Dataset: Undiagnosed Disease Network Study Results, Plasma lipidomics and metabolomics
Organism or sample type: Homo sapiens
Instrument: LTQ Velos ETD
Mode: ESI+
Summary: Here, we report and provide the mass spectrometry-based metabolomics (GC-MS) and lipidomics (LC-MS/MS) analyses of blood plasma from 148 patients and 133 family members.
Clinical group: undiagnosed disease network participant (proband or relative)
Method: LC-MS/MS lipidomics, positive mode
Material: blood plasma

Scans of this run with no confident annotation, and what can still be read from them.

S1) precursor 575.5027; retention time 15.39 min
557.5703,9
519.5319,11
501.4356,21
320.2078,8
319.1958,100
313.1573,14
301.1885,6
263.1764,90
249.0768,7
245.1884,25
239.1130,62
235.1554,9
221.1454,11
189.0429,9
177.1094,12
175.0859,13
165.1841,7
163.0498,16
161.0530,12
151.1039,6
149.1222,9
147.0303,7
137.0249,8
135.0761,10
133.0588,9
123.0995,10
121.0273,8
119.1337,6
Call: Ion formula C37H67O4+; adduct and structure open. A better scan would help confirm this. Some main peaks are unassigned, so the spectrum may be mixed.

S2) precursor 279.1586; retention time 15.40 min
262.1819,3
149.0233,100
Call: Ion C16H23O4+, likely [M+H]+ of C16H22O4; structure open. Likely class: Benzene and substituted derivatives. (p = 0.97).
Peak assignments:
- 149.0233 = C8H5O3+
Ranked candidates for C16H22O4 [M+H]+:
- Dibutyl phthalate, CCCCOC(=O)c1ccccc1C(=O)OCCCC 0.30
- Diisobutyl phthalate, CC(C)COC(=O)c1ccccc1C(=O)OCC(C)C 0.11
- MEHP, CCCCC(CC)COC(=O)c1ccccc1C(=O)O 0.07
- Octyl hydrogen phthalate, CCCCCCCCOC(=O)c1ccccc1C(=O)O 0.05
- not listed 0.47

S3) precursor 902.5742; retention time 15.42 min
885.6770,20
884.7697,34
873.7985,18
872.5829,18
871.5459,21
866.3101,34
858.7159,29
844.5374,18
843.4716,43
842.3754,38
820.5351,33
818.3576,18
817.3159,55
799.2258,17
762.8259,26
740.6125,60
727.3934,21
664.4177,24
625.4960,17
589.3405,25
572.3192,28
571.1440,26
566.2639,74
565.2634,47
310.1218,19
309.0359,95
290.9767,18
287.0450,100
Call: Tentative composition C47H85NO13P+. This ion alone may not settle the call.

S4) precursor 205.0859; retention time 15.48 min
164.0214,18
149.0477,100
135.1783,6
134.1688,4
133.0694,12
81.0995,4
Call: Tentative composition C12H13O3+. A better scan would help confirm this. Some main peaks are unassigned, so the spectrum may be mixed.

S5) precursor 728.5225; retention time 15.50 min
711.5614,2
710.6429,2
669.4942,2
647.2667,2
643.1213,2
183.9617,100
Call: Tentative composition C40H75NO8P+. A better scan would help confirm this. Some main peaks are unassigned, so the spectrum may be mixed.

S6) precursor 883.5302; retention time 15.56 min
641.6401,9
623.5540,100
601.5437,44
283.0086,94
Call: Probably PI 38:6, C47H79O13P, as [M+H]+. A better scan would help confirm this. (p = 0.78).
Peak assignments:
- 283.0086 = C11H7O9+

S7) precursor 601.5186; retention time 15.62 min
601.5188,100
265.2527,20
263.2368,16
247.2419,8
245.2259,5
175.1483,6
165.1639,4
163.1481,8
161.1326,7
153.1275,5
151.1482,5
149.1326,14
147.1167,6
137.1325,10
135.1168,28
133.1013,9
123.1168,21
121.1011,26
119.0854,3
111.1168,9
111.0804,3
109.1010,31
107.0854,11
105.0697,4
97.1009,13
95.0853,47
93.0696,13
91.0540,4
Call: Ion C39H69O4+, likely [M+H-H2O]+ of C39H70O5; structure open. (p = 0.84).
Peak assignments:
- 91.0540 = C7H7+
- 93.0696 = C7H9+
- 95.0853 = C7H11+
- 97.1009 = C7H13+
- 105.0697 = C8H9+
- 107.0854 = C8H11+
- 109.1010 = C8H13+
- 111.0804 = C7H11O+
- 111.1168 = C8H15+
- 119.0854 = C9H11+
- 121.1011 = C9H13+
- 123.1168 = C9H15+
- 133.1013 = C10H13+
- 135.1168 = C10H15+
- 137.1325 = C10H17+
- 147.1167 = C11H15+
- 149.1326 = C11H17+
- 151.1482 = C11H19+
- 153.1275 = C10H17O+
- 161.1326 = C12H17+
- 163.1481 = C12H19+
- 165.1639 = C12H21+
- 175.1483 = C13H19+
- 245.2259 = C18H29+
- 247.2419 = C18H31+
- 263.2368 = C18H31O+
- 265.2527 = C18H33O+
- 601.5188 = C39H69O4+ (precursor)

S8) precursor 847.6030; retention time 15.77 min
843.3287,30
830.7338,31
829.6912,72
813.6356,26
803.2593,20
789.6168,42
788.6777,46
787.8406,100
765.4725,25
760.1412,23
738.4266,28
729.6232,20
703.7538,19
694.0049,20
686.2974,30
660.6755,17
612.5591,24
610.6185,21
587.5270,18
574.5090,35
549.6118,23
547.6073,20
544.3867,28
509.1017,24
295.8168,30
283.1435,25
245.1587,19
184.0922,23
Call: Tentative composition C48H83N2O10+. A better scan would help confirm this. Some main peaks are unassigned, so the spectrum may be mixed.

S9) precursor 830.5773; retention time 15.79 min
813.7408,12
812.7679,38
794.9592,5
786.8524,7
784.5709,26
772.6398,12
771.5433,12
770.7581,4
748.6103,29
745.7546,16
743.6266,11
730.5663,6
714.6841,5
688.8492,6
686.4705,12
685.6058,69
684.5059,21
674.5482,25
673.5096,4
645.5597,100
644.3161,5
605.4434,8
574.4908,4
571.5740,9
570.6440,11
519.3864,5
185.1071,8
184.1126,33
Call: Tentative composition C48H80NO10+. This ion alone may not settle the call. (p = 0.54).
Peak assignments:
- 184.1126 = C13H14N+
- 645.5597 = C45H73O2+
- 674.5482 = C45H72NO3+
- 684.5059 = C38H70NO9+
- 771.5433 = C46H75O9+ loss of C2H5NO
- 784.5709 = C47H78NO8+ loss of CH2O2

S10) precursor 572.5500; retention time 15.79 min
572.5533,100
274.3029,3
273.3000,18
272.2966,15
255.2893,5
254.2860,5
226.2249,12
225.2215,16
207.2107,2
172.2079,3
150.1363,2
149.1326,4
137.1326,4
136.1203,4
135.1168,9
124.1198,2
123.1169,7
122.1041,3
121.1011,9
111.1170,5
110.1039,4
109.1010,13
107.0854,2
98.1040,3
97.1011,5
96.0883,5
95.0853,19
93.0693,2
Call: Fragments with one fitting formula: 149.1326 C11H17+, 137.1326 C10H17+, 135.1168 C10H15+, 123.1169 C9H15+, 121.1011 C9H13+, 111.1170 C8H15+, 109.1010 C8H13+, 107.0854 C8H11+, 97.1011 C7H13+, 95.0853 C7H11+, 93.0693 C7H9+.

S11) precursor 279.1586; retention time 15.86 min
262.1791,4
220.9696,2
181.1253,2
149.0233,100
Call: Ion C16H23O4+, likely [M+H]+ of C16H22O4; structure open. Likely class: Benzene and substituted derivatives. (p = 0.98).
Peak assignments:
- 149.0233 = C8H5O3+
Ranked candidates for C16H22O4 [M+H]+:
- Dibutyl phthalate, CCCCOC(=O)c1ccccc1C(=O)OCCCC 0.30
- Diisobutyl phthalate, CC(C)COC(=O)c1ccccc1C(=O)OCC(C)C 0.11
- MEHP, CCCCC(CC)COC(=O)c1ccccc1C(=O)O 0.07
- Octyl hydrogen phthalate, CCCCCCCCOC(=O)c1ccccc1C(=O)O 0.05
- not listed 0.47

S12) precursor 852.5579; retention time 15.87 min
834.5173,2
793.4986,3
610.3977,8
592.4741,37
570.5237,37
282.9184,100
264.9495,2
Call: Tentative composition C48H79NNaO10+. This ion alone may not settle the call. Some main peaks are unassigned, so the spectrum may be mixed.

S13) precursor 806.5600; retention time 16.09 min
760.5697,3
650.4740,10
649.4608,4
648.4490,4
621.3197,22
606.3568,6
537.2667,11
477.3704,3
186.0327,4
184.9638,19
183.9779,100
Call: Tentative composition C46H79NO8P+. What was isolated is the M+2 isotope of that ion.

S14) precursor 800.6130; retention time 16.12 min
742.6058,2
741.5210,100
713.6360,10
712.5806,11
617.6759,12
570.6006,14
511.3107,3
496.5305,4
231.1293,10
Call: Tentative composition C45H87NO8P+. A better scan would help confirm this. Some main peaks are unassigned, so the spectrum may be mixed.

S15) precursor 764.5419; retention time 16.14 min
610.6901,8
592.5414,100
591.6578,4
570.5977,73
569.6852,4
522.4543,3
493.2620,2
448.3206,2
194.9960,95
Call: Tentative composition C40H79NO10P+.
